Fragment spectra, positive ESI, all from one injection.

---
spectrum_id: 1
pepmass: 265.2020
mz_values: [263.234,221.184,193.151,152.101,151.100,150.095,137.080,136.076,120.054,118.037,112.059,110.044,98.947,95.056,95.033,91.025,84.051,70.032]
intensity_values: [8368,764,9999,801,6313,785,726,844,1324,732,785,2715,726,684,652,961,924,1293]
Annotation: By mass alone: 136.076 C8H10NO+. RT 249 s.

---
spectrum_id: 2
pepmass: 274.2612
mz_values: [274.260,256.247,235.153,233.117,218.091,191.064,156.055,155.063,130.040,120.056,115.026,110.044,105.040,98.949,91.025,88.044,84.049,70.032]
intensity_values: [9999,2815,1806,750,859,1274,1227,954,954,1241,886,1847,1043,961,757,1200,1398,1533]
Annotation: Unknown. RT 254 s.

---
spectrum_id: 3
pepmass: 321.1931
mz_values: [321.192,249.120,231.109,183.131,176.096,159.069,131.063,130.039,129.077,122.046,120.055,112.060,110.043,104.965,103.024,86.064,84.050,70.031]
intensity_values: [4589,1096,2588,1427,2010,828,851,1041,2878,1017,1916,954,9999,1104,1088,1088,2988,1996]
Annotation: No confident match or formula. RT 255 s.

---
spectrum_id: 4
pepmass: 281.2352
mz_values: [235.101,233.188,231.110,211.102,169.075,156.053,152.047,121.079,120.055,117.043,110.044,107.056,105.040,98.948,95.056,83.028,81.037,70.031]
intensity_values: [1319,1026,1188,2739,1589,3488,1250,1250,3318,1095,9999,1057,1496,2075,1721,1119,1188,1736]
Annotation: No confident match or formula. RT 260 s.

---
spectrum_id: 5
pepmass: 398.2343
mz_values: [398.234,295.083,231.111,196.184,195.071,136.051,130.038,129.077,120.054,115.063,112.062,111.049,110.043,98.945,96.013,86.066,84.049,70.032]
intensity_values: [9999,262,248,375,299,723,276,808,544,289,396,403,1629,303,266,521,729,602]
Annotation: Tentative composition C24H32NO4+. This scan alone may not settle the call. RT 268 s.

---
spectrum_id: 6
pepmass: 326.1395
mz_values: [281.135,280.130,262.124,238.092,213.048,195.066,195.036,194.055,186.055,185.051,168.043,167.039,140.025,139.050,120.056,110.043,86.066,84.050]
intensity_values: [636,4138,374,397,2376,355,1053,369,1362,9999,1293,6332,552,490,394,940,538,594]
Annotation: Tentative composition C19H20NO4+. Some main peaks are unassigned, so the spectrum may be mixed. RT 275 s.

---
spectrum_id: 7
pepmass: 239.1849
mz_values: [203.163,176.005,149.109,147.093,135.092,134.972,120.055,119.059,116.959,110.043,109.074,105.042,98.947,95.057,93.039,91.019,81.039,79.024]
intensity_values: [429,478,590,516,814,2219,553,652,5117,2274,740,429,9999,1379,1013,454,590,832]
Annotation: Likely inorganic or metal-containing ion. (p = 0.80). RT 283 s.

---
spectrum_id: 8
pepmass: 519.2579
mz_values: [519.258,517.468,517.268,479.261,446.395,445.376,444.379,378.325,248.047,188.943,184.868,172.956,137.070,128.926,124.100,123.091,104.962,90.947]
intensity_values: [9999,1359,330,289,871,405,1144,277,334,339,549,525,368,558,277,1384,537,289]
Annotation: Tentative composition C27H34F3N4O3+. This scan alone may not settle the call. RT 384 s.

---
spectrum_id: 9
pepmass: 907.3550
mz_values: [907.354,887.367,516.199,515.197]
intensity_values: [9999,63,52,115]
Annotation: Tentative composition C42H60NaO20+. This scan alone may not settle the call. (p = 0.70). RT 397 s.
Peaks: 515.197 = C20H35O15+; 907.354 = C42H60NaO20+ (precursor)

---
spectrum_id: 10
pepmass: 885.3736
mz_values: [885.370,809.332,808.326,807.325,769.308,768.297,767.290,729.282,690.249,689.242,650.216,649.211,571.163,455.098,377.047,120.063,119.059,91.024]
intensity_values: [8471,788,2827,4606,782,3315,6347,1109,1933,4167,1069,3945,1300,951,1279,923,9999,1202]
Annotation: Tentative composition C42H61O20+. Another ion of the same compound would help confirm this. (p = 0.63). RT 398 s.
Peaks: 455.098 = C23H19O10+; 571.163 = C25H31O15+; 649.211 = C31H37O15+; 690.249 = C34H42O15+•; 729.282 = C30H49O20+; 767.290 = C40H47O15+; 768.297 = C40H48O15+•; 769.308 = C40H49O15+; 807.325 = C36H55O20+; 885.370 = C42H61O20+ (precursor)

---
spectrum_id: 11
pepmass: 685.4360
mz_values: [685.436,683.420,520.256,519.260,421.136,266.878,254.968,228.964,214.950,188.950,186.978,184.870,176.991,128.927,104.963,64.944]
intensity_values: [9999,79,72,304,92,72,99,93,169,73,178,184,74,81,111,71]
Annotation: Tentative composition C42H63NaO4P+. Another ion of the same compound would help confirm this. RT 412 s.

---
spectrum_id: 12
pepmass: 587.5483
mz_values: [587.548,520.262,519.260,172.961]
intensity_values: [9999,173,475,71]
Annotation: Likely inorganic or metal-containing ion. This scan alone may not settle the call. (p = 0.78). RT 434 s.

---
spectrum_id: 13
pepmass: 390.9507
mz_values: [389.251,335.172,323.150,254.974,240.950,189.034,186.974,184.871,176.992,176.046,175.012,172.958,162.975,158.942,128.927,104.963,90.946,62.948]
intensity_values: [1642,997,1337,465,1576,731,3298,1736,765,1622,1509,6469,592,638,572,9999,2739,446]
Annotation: Likely inorganic or metal-containing ion. (p = 0.80). RT 448 s.

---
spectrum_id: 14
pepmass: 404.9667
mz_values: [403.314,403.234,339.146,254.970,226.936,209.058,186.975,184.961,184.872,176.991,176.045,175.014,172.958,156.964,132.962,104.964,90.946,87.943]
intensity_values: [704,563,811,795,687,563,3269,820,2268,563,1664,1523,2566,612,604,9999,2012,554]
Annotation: Likely inorganic or metal-containing ion. (p = 0.80). RT 461 s.

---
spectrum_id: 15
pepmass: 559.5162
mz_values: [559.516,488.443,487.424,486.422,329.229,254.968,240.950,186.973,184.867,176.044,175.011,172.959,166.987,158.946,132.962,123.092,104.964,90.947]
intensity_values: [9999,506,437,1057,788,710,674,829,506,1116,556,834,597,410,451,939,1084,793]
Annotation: Likely inorganic or metal-containing ion. This scan alone may not settle the call. (p = 0.78). RT 464 s.

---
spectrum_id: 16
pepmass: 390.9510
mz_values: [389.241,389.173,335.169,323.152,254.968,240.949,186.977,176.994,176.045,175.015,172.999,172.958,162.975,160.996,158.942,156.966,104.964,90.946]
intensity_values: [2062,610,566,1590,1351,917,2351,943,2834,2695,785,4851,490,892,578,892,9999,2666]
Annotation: Likely inorganic or metal-containing ion. (p = 0.80). RT 486 s.

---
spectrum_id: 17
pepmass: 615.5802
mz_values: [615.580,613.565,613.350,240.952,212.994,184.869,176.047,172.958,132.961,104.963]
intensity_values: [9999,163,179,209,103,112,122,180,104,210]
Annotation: Likely inorganic or metal-containing ion. (p = 0.65). RT 534 s.

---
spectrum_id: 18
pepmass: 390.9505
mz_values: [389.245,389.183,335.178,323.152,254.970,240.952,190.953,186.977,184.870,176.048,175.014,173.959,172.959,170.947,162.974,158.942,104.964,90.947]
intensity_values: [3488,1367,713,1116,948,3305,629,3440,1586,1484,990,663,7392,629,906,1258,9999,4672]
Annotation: Likely inorganic or metal-containing ion. (p = 0.80). RT 546 s.

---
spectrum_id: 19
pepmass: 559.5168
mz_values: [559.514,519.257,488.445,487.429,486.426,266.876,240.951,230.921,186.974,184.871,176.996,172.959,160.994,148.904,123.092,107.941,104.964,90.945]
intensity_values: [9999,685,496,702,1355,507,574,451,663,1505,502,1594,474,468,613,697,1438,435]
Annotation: Likely inorganic or metal-containing ion. (p = 0.65). RT 551 s.

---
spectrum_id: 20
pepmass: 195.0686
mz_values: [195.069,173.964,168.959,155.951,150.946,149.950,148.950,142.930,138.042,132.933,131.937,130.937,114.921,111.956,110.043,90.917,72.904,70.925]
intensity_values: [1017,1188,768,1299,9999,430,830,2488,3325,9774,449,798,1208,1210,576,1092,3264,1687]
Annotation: Likely inorganic or metal-containing ion. (p = 0.80). RT 568 s.

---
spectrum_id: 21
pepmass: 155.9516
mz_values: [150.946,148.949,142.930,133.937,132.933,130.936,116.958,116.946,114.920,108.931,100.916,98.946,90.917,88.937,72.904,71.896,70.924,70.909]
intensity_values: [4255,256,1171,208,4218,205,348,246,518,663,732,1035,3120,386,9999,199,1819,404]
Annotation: Likely inorganic or metal-containing ion. (p = 0.80). RT 569 s.

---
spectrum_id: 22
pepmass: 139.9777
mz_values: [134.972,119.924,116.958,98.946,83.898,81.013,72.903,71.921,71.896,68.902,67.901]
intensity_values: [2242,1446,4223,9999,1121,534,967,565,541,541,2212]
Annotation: Likely inorganic or metal-containing ion. (p = 0.80). RT 576 s.

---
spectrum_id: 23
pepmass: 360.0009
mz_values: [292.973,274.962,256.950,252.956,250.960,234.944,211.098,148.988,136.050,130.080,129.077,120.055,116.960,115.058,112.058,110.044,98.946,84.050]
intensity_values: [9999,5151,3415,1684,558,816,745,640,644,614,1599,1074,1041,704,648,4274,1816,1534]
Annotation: Ranked ion formulas (unconfirmed): C10H13NNaO8P2+ (60% of fragment height). RT 580 s.

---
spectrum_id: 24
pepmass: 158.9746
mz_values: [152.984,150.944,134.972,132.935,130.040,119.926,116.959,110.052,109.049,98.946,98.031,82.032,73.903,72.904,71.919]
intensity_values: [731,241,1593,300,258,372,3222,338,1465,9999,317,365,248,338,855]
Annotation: Likely inorganic or metal-containing ion. (p = 0.80). RT 583 s.

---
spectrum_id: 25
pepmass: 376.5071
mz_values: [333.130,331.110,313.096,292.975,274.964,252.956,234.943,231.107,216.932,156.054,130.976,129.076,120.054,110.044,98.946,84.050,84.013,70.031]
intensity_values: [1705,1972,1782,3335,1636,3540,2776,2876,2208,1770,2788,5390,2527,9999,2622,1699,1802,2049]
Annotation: Likely inorganic or metal-containing ion. This scan alone may not settle the call. (p = 0.74). RT 587 s.

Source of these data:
Source: Paenibacillus
Mass spectrometer: impact HD
Time: 48 h
Medium: Nutrient Broth
Treatment: coffee extract
Material: bacterial culture extract
Data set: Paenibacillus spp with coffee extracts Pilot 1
Tags: Paenibacillus, Coffee
Accession: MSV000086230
